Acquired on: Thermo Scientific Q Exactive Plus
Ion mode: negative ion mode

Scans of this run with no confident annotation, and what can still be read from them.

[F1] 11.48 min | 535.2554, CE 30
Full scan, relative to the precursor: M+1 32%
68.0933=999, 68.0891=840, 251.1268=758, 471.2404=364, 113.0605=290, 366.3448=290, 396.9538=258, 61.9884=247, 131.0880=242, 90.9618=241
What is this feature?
Tentative composition C26H38F3O8-. Another ion of the same compound would help confirm this.

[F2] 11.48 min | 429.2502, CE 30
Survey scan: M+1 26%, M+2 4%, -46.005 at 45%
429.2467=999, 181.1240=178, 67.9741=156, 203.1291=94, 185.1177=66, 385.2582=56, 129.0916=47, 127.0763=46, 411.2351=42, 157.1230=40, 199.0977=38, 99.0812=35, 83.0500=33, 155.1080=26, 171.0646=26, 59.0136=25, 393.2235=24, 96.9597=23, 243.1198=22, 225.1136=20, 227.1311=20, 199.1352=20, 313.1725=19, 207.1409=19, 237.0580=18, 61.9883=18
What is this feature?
Tentative composition C22H37O8-.
Peak formulas, by exact mass: 59.0136 C2H3O2-; 83.0500 C5H7O-; 99.0812 C6H11O-; 127.0763 C7H11O2-; 129.0916 C7H13O2-; 155.1080 C9H15O2-; 157.1230 C9H17O2-; 181.1240 C11H17O2-; 185.1177 C10H17O3-; 199.0977 C10H15O4-; 203.1291 C10H19O4-; 225.1136 C12H17O4-; 385.2582 C21H37O6-; 429.2467 C22H37O8- (precursor)

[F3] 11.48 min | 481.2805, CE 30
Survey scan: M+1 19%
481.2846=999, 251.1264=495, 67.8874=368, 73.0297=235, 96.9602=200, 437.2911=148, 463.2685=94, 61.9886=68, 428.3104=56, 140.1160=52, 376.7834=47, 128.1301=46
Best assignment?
Losses from the precursor: H2O to 463.2685, CO2 to 437.2911.

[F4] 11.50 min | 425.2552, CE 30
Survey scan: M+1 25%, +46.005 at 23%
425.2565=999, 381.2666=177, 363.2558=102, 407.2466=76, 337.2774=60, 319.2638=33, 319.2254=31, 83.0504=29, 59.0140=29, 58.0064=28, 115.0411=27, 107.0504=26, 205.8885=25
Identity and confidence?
Ion formula C23H37O7-; adduct and structure open.

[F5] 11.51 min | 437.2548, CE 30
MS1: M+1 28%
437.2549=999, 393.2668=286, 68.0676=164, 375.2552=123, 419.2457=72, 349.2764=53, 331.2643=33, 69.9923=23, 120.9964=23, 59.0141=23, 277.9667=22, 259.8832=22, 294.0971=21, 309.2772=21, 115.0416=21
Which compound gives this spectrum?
Likely formula C24H38O7 ([M-H]-, ion C24H37O7-).

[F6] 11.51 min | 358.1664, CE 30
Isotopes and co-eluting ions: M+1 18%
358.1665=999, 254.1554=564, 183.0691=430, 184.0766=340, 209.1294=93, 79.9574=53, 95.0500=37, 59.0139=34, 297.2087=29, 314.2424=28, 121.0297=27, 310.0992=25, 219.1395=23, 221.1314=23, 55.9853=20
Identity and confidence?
Tentative composition C20H24NO5-.
Peak formulas, by exact mass: 59.0139 C2H3O2-; 95.0500 C6H7O-; 121.0297 C7H5O2-; 183.0691 C12H9NO-•; 184.0766 C12H10NO-; 219.1395 C14H19O2-; 254.1554 C17H20NO-; 358.1665 C20H24NO5- (precursor)

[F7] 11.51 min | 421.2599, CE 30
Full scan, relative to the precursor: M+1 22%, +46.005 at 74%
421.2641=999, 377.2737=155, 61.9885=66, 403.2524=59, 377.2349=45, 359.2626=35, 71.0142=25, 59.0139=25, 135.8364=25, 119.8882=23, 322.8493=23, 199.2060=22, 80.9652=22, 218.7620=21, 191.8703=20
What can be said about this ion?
No confident match or formula.

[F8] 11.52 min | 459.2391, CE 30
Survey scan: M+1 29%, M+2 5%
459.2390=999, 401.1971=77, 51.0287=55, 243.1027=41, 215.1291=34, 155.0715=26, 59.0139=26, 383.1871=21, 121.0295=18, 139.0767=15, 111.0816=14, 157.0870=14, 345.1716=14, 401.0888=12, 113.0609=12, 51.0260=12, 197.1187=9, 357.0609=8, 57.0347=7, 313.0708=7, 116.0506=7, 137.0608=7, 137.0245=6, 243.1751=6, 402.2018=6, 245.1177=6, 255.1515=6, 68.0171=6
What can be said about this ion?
Tentative composition C26H35O7-.
Peak formulas, by exact mass: 57.0347 C3H5O-; 59.0139 C2H3O2-; 111.0816 C7H11O-; 113.0609 C6H9O2-; 121.0295 C7H5O2-; 137.0245 C7H5O3-; 137.0608 C8H9O2-; 139.0767 C8H11O2-; 155.0715 C8H11O3-; 157.0870 C8H13O3-; 197.1187 C11H17O3-; 215.1291 C11H19O4-; 243.1027 C15H15O3-; 243.1751 C17H23O-; 245.1177 C15H17O3-; 345.1716 C20H25O5-; 383.1871 C23H27O5-; 401.1971 C23H29O6-; 459.2390 C26H35O7- (precursor)
